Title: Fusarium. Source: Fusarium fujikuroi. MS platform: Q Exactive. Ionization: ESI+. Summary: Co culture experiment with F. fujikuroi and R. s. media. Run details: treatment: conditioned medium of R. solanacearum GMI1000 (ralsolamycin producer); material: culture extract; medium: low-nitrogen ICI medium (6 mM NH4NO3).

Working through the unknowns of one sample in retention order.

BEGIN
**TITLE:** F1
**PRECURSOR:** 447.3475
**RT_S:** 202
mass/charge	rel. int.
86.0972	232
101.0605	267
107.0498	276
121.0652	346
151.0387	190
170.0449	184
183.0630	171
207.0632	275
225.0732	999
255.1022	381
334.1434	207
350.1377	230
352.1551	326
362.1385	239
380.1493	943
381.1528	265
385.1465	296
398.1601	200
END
Low-mass fragments fit 107.0498 C7H7O+, 101.0605 C5H9O2+, 86.0972 C5H12N+. Commonly read as 86.0972 (leucine or isoleucine immonium), though other structures fit.

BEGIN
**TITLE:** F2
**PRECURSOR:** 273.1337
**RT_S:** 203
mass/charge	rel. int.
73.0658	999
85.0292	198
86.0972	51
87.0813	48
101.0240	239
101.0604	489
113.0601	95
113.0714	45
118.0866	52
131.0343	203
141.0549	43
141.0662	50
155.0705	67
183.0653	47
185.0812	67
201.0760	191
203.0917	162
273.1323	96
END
Candidate ion formulas, none certain: C13H21O6+ (score 0.70, explains 84%). Top candidate: [M+H]+ of C13H20O6. If C13H21O6+: assigned ions: 203.0917 C9H15O5+, 201.0760 C9H13O5+, 185.0812 C9H13O4+, 183.0653 C9H11O4+, 155.0705 C8H11O3+, 141.0549 C7H9O3+, 131.0343 C5H7O4+, 113.0601 C6H9O2+, 101.0604 C5H9O2+, 101.0240 C4H5O3+, 87.0813 C5H11O+, 85.0292 C4H5O2+, 73.0658 C4H9O+.

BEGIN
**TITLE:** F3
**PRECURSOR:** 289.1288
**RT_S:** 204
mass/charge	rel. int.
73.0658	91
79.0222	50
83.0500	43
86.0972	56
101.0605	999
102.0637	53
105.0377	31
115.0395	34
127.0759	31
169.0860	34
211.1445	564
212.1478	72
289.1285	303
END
Low-mass fragments fit 101.0605 C5H9O2+, 86.0972 C5H12N+, 73.0658 C4H9O+.
